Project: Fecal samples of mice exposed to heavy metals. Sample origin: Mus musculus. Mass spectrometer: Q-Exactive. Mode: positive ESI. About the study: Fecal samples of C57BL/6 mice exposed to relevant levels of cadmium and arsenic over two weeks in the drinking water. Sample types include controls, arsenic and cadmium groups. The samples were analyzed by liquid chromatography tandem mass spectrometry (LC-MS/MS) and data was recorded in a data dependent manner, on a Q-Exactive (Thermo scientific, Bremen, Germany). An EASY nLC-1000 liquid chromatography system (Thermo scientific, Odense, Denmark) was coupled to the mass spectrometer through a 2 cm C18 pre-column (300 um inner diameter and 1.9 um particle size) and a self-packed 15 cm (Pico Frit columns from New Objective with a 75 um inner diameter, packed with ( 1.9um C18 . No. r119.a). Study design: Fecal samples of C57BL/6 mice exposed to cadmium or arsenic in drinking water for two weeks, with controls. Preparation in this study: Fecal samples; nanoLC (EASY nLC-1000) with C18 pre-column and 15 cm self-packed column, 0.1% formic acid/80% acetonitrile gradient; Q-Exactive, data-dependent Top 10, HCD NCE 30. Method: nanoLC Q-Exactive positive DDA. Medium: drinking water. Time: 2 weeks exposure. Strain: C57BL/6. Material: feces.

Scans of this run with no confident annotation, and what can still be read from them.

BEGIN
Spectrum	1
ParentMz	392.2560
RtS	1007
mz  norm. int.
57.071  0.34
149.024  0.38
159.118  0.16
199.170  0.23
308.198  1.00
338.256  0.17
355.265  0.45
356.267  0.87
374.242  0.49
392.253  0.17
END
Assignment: Low-mass fragments fit 159.118 C12H15+, 57.071 C4H9+.

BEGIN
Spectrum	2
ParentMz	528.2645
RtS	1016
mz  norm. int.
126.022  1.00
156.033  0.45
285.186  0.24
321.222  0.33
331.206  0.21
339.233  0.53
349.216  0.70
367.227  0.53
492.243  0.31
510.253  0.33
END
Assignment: Neutral losses: 2 H2O to 492.243. Likely formula C26H41NO8S ([M+H]+, ion C26H42NO8S+). Class: Steroids and steroid derivatives. (p = 0.74)

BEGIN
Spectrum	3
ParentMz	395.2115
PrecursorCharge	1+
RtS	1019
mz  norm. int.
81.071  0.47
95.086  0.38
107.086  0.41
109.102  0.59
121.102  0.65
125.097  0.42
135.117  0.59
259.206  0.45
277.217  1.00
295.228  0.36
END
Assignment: Low-mass fragments fit 135.117 C10H15+, 125.097 C8H13O+, 121.102 C9H13+, 109.102 C8H13+, 81.071 C6H9+. Formula candidates: C19H31N4O3S+ (score 0.09, explains 100%).

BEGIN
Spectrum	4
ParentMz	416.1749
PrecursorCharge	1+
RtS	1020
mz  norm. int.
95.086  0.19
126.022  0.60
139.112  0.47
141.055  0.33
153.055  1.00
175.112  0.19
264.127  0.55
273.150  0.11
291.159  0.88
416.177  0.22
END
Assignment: Low-mass fragments fit 95.086 C7H11+. Formula candidates: C19H30NO7S+ (score 0.45, explains 94%).

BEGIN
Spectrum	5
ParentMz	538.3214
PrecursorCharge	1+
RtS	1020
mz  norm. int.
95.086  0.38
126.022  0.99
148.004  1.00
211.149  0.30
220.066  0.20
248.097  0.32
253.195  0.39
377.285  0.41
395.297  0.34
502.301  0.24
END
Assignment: Neutral losses: 2 H2O to 502.301. Best ion formula, uncertain: C29H48NO6S+. (p = 0.63)

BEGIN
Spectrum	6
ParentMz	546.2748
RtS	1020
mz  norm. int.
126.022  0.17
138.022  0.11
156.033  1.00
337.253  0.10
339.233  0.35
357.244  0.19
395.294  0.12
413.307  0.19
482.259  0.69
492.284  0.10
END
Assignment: Neutral losses: CH2O2 + H2O to 482.259. Best ion formula, uncertain: C26H44NO9S+. (p = 0.58)

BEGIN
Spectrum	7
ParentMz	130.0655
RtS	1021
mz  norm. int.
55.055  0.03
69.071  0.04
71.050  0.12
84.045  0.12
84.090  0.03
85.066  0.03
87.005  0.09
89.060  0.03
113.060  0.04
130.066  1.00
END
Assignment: Best ion formula, uncertain: C9H8N+.

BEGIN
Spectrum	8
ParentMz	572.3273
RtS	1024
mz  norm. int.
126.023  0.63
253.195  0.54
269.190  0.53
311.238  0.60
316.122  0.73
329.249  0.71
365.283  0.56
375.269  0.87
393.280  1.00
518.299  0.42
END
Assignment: Neutral losses: 3 H2O to 518.299. Likely formula C29H49NO8S ([M+H]+, ion C29H50NO8S+). Class: Steroids and steroid derivatives. (p = 0.78)

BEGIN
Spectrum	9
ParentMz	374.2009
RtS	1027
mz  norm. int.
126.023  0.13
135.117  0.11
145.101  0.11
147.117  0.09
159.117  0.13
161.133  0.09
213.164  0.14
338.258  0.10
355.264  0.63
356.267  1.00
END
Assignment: Best ion formula, uncertain: C18H32NO5S+. This ion alone may not settle the call. Much of the strong signal is not assigned to this ion.

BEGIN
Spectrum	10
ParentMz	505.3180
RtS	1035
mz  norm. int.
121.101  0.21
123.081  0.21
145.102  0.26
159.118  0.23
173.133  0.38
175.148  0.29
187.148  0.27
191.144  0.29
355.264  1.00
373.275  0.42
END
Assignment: Neutral losses: C5H8O4 to 373.275. Likely formula C29H44O7 ([M+H]+, ion C29H45O7+). (p = 0.82)

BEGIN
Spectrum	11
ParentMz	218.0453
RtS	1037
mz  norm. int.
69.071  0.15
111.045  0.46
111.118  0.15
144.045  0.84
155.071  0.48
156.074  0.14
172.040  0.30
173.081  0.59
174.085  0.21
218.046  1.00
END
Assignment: Neutral losses: CH2O2 to 172.040, C2H2O3 to 144.045. Best ion formula, uncertain: C11H8NO4+.

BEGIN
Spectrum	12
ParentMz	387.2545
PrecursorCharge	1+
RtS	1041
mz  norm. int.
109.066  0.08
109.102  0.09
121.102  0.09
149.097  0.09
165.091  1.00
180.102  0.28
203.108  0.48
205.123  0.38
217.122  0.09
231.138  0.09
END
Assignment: Likely formula C24H34O4 ([M+H]+, ion C24H35O4+). Class: Prenol lipids. (p = 0.88).
Ranked candidates for C24H34O4 [M+H]+: 9'-Carboxy-alpha-tocotrienol, CC(=CCCC1(C)CCc2c(C)c(O)c(C)c(C)c2O1)CCC=C(C)C(=O)O (0.49); CC(=CCCC1(C)CCc2cc(O)cc(C)c2O1)CCC=C(C)CCC(=O)O (0.07); something else (0.44)

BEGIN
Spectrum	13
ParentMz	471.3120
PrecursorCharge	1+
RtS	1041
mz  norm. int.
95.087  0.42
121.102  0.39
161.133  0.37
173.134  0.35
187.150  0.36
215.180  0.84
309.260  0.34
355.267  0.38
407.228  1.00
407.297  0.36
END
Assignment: Neutral losses: CH2O2 + H2O to 407.297, C6H10O5 to 309.260. Likely formula C29H42O5 ([M+H]+, ion C29H43O5+). This scan alone may not settle the call. (p = 0.80)

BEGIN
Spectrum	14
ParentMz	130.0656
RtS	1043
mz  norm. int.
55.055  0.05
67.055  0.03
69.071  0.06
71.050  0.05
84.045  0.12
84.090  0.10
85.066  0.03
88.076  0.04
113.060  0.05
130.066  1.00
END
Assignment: Best ion formula, uncertain: C9H8N+.

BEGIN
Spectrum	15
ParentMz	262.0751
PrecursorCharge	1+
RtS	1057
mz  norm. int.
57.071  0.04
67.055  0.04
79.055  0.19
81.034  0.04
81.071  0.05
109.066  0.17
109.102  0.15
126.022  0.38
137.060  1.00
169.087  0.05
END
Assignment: Likely formula C10H15NO5S ([M+H]+, ion C10H16NO5S+). (p = 0.71)

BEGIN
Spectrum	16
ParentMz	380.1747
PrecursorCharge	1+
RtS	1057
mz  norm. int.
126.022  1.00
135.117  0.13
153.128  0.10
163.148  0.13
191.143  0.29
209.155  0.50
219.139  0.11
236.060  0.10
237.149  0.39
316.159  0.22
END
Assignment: Neutral losses: CH2O2 + H2O to 316.159. Likely formula C16H29NO7S ([M+H]+, ion C16H30NO7S+). (p = 0.81)

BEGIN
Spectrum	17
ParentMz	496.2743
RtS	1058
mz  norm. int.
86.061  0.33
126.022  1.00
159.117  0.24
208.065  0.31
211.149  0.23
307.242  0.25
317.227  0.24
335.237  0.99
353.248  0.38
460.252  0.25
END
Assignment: [M+H-H2O]+ of C26H43NO7S; probably CC(CCC(=O)NCCS(=O)(=O)O)C1CCC2C3C(O)CC4CC(=O)CCC4(C)C3CC(O)C12C or a near isomer. Class: Steroids and steroid derivatives. (p = 0.81).
Ranked candidates: CC(CCC(=O)NCCS(=O)(=O)O)C1CCC2C3C(O)CC4CC(=O)CCC4(C)C3CC(O)C12C as [M+H-H2O]+ (0.19); CC(CCC(=O)NCCS(=O)(=O)O)C1CCC2C3CCC4CC(=O)CCC4(C)C3=CC(O)C12C as [M+H]+ (in silico) (0.11); something else (0.70)

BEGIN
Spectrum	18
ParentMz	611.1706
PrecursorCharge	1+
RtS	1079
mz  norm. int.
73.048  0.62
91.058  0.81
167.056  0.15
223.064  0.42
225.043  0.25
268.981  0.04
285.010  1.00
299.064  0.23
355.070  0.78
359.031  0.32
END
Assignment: Reads as siloxane background ion. (p = 0.95)

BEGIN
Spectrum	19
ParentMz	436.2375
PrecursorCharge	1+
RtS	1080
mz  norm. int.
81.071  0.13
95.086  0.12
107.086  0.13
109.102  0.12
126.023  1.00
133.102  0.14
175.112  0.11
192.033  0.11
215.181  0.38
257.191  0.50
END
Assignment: Best ion formula, uncertain: C20H38NO7S+. (p = 0.61).
Ranked candidates for C20H37NO7S [M+H]+: CCCCCC1CCCC(C=CCCCC(O)C(O)C(=O)NCCS(=O)(=O)O)O1 (0.15); something else (0.85)

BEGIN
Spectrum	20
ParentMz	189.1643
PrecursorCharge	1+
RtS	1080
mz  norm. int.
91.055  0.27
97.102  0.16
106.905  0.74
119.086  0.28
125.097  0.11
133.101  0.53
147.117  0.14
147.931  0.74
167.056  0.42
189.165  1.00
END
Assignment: Neutral losses: C3H6 to 147.117, C4H8 to 133.101. Best ion formula, uncertain: C14H21+.

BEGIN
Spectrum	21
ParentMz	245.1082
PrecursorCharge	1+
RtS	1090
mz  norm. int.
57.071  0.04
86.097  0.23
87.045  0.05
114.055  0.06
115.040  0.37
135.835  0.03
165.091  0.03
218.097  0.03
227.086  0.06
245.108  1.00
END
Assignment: Low-mass fragments fit 114.055 C5H8NO2+, 86.097 C5H12N+.

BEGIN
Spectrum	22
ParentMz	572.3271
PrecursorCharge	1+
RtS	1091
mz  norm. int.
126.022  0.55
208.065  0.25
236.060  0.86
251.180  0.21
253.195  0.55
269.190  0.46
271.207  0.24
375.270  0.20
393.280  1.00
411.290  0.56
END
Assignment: Likely formula C29H49NO8S ([M+H]+, ion C29H50NO8S+). (p = 0.87)

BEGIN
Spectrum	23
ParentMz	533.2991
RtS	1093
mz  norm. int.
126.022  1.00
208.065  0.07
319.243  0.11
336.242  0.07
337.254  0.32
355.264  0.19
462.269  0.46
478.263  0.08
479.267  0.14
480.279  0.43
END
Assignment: Likely formula C26H45NO8S ([M+H]+, ion C26H46NO8S+). Class: Steroids and steroid derivatives. What was isolated is the M+1 isotope of that ion. (p = 0.90)

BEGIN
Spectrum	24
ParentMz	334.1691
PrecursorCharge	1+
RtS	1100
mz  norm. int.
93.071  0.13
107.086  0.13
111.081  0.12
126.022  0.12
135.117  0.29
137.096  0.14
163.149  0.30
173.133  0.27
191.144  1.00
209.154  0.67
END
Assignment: Likely formula C15H27NO5S ([M+H]+, ion C15H28NO5S+). (p = 0.74)

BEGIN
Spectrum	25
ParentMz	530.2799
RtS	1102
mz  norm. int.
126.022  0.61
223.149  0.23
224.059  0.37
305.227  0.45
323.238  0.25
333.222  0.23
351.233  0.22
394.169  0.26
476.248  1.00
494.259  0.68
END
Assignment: Neutral losses: 2 H2O to 494.259, 3 H2O to 476.248. Likely formula C26H43NO8S ([M+H]+, ion C26H44NO8S+). Class: Steroids and steroid derivatives. (p = 0.73).
Ranked candidates for C26H43NO8S [M+H]+: CC(C=CC(=O)NCCS(=O)(=O)O)C1CCC2C3C(O)C(O)C4CC(O)CCC4(C)C3CC(O)C12C (0.21); CC(CC(O)C(=O)NCCS(=O)(=O)O)C1C=CC2C3C(O)CC4CC(O)CCC4(C)C3CC(O)C12C (in silico) (0.08); something else (0.71)

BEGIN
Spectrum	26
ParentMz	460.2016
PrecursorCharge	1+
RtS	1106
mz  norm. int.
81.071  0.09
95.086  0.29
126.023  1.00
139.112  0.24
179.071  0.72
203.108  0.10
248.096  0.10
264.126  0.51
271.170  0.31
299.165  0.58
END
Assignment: Low-mass fragments fit 139.112 C9H15O+, 95.086 C7H11+, 81.071 C6H9+.

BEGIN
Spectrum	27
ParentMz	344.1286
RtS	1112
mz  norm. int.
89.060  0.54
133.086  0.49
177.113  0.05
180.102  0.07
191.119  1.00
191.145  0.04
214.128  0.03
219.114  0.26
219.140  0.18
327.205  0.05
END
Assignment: Low-mass fragments fit 89.060 C4H9O2+. Formula candidates: C14H22N3O5S+ (score 0.32, explains 80%).

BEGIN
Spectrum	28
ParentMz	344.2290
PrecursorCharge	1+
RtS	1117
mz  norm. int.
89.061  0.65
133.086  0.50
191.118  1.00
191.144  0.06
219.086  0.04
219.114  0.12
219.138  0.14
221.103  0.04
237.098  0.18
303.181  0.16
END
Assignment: Ion formula C14H34NO8+; adduct and structure open. Much of the strong signal is not assigned to this ion.

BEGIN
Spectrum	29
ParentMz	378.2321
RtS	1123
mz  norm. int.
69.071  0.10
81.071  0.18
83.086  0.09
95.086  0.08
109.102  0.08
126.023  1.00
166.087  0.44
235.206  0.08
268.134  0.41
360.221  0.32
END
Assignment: Best ion formula, uncertain: C18H36NO5S+. (p = 0.58)

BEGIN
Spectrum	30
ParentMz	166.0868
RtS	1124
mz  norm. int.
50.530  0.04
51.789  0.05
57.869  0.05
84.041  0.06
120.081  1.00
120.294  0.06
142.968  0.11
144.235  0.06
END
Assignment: Neutral losses: CH2O2 to 120.081. Likely formula C9H11NO2 ([M+H]+, ion C9H12NO2+). (p = 0.98).
Ranked candidates for C9H11NO2 [M+H]+: Phenylalanine, NC(Cc1ccccc1)C(=O)O (0.30); something else (0.70)
